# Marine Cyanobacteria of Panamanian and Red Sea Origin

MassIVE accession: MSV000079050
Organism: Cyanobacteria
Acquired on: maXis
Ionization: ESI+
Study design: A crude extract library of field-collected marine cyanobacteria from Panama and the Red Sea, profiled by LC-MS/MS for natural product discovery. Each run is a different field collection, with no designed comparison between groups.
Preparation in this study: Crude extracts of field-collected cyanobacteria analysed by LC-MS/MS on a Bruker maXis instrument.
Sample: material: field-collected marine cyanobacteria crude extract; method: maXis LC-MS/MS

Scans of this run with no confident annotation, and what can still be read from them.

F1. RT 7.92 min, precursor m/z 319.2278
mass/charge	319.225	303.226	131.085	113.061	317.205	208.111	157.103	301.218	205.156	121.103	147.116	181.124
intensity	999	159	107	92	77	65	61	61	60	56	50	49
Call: C20H31O3+; most likely C20H30O3 as [M+H]+. No structure assigned. Confidence 0.70.
Peaks: 319.225: C20H31O3+ (precursor) | 301.218: C20H29O2+ loss of H2O | 205.156: C14H21O+ | 181.124: C11H17O2+ | 147.116: C11H15+ | 131.085: C10H11+ | 113.061: C6H9O2+
Ranked candidates for C20H30O3 [M+H]+: Oxymesterone, CC12CCC(=O)C(O)=C1CCC1C2CCC2(C)C1CCC2(C)O 0.29 | none of these 0.71

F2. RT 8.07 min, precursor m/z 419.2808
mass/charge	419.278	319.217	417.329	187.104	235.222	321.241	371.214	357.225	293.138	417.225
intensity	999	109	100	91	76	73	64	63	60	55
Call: Ion formula probably C23H40NaO5+. This ion alone may not settle the call.

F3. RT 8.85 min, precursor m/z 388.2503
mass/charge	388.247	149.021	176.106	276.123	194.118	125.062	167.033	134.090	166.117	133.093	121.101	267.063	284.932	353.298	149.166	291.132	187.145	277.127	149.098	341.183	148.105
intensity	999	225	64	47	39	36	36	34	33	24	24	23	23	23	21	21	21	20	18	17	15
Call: Ion formula probably C21H35NNaO4+. This ion alone may not settle the call. Confidence 0.54.
Peaks: 388.247: C21H35NNaO4+ (precursor) | 276.123: C13H19NNaO4+ | 194.118: C11H16NO2+ | 149.098: C10H13O+ | 149.021: C6H6NaO3+ | 125.062: C7H9O2+ | 121.101: C9H13+

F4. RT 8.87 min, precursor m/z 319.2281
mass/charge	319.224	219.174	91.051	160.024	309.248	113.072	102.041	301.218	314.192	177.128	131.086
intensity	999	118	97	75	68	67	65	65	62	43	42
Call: Ion formula probably C20H31O3+. A better scan would help confirm this.

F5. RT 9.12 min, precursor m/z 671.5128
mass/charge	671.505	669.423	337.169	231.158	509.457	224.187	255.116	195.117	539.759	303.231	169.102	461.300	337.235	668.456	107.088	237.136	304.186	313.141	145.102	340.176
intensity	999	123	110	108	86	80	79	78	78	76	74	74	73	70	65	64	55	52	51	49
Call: Ion formula probably C36H72NaO9+. This ion alone may not settle the call. Confidence 0.57.
Peaks: 671.505: C36H72NaO9+ (precursor) | 231.158: C12H23O4+ | 195.117: C15H15+ | 169.102: C13H13+ | 145.102: C11H13+

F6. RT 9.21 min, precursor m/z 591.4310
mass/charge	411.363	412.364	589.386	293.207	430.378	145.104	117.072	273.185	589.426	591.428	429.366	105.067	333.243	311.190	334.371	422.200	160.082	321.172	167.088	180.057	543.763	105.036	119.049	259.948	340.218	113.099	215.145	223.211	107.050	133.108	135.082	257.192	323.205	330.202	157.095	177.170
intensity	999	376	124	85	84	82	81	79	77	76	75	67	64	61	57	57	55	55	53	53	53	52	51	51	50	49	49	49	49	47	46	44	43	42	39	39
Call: C35H59O7+; most likely C35H58O7 as [M+H]+. No structure assigned. A better scan would help confirm this. Confidence 0.74.
Peaks: 591.428: C35H59O7+ (precursor) | 411.363: C29H47O+ | 333.243: C21H33O3+ | 323.205: C15H31O7+ | 321.172: C18H25O5+ | 273.185: C18H25O2+ | 257.192: C18H25O+ | 215.145: C15H19O+ | 135.082: C9H11O+ | 119.049: C8H7O+ | 107.050: C7H7O+
Ranked candidates for C35H58O7 [M+H]+: CCC(CCC(C)C1CCC2C3C(=O)C=C4CC(OC5OC(CO)C(O)C(O)C5O)CCC4(C)C3CCC12C)C(C)C 0.33 | none of these 0.67

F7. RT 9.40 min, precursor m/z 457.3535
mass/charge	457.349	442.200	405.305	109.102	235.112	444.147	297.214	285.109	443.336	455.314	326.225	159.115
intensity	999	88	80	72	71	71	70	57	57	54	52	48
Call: Ion formula probably C24H50NaO6+. This ion alone may not settle the call.

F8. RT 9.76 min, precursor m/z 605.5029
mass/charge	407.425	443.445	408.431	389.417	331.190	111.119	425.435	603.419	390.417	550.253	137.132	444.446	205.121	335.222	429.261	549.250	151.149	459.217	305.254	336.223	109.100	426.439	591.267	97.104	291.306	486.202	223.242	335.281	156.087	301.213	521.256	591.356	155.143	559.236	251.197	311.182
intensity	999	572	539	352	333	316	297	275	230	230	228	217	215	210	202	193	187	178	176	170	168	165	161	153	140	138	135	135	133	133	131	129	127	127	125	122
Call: [M+H]+ of C34H68O8; a weak lead is CC(O)CCCCCCCCCCCCCCCCCCCCCCCC(O)CCOC1OC(CO)C(O)C(O)C1O or something close to it.

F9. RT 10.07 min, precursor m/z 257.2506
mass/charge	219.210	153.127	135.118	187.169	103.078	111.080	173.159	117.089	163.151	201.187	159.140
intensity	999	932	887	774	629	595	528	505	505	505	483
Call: Ion formula probably C16H33O2+.

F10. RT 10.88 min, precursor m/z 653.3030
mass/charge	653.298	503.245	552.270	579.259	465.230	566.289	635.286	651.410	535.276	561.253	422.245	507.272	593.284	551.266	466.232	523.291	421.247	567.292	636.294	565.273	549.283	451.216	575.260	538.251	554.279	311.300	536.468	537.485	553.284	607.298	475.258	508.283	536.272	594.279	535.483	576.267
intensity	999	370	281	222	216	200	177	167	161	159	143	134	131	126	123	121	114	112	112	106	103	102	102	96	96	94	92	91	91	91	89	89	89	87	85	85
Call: Ion formula probably C37H41N4O7+. A better scan would help confirm this. Confidence 0.61.
Peaks: 653.298: C37H41N4O7+ (precursor) | 635.286: C37H39N4O6+ loss of H2O | 607.298: C36H39N4O5+ loss of CH2O2 | 579.259: C34H35N4O5+ loss of C3H6O2 | 576.267: C32H38N3O7+ loss of C5H3N | 567.292: C34H39N4O4+ loss of C3H2O3 | 565.273: C35H37N2O5+ loss of C2H4N2O2 | 553.284: C33H37N4O4+ | 551.266: C33H35N4O4+

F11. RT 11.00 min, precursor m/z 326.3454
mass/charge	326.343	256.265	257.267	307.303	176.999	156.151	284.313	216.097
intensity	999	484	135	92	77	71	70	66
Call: [M+H]+ of C21H43NO; a weak lead is amylamine-C16:0, CCCCCCCCCCCCCCCC(=O)NCCCCC or something close to it. Confidence 0.60.
Peaks: 326.343: C21H44NO+ (precursor) | 256.265: C16H34NO+ loss of C5H10

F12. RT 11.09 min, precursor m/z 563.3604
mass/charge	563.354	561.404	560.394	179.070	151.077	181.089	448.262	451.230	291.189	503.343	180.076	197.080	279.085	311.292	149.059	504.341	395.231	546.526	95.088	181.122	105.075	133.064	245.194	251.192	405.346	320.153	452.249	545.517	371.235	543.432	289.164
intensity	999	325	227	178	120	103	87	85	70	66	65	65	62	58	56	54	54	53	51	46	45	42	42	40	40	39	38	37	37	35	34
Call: Ion formula probably C30H52NaO8+. A better scan would help confirm this.

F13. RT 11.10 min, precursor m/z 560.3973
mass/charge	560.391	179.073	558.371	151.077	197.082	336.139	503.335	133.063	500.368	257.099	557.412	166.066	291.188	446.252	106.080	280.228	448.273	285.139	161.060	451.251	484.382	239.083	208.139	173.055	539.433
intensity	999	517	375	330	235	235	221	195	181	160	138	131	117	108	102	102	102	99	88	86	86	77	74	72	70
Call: Ion formula probably C31H55NNaO6+. A better scan would help confirm this. Confidence 0.51.
Peaks: 560.391: C31H55NNaO6+ (precursor) | 503.335: C28H48NaO6+ loss of C3H7N | 500.368: C29H51NNaO4+ loss of C2H4O2 | 446.252: C23H37NNaO6+ | 336.139: C15H23NNaO6+ | 280.228: C17H30NO2+ | 197.082: C10H13O4+ | 166.066: C12H8N+ | 161.060: C10H9O2+

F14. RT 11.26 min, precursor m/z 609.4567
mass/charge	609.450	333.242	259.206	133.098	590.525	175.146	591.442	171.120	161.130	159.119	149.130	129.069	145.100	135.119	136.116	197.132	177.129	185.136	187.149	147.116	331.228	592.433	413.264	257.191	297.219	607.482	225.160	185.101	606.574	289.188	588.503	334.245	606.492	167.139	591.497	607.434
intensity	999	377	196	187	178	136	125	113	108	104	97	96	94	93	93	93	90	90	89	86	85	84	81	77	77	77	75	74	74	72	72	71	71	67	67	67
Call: Ion formula probably C39H61O5+. This spectrum alone may not be enough to confirm it.

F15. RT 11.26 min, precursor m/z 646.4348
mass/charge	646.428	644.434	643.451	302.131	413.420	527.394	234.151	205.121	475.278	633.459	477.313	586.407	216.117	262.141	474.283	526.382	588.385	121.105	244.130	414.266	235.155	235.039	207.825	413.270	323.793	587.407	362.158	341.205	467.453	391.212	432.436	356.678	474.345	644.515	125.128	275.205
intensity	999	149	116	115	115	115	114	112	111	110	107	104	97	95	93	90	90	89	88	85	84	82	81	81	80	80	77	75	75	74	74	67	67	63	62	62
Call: Ion formula probably C35H61NNaO8+. A better scan would help confirm this. Confidence 0.72.
Peaks: 646.428: C35H61NNaO8+ (precursor) | 586.407: C33H57NNaO6+ loss of C2H4O2 | 526.382: C31H53NNaO4+ | 474.283: C25H41NNaO6+ | 414.266: C23H37NNaO4+ | 413.270: C24H38NaO4+ | 362.158: C17H25NNaO6+ | 244.130: C13H19NNaO2+ | 235.155: C11H23O5+ | 234.151: C14H20NO2+

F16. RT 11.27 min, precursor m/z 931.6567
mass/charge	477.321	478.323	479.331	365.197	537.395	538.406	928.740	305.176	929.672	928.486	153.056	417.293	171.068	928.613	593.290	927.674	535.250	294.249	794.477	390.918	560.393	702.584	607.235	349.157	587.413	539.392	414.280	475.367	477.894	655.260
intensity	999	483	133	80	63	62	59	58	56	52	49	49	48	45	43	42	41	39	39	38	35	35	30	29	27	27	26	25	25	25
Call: C52H92NaO12+; most likely C26H46O6 as [2M+Na]+. No structure assigned. This ion alone may not settle the call. Confidence 0.73.
Peaks: 593.290: C29H46NaO11+ | 535.250: C26H40NaO10+ | 417.293: C24H42NaO4+ | 153.056: C8H9O3+
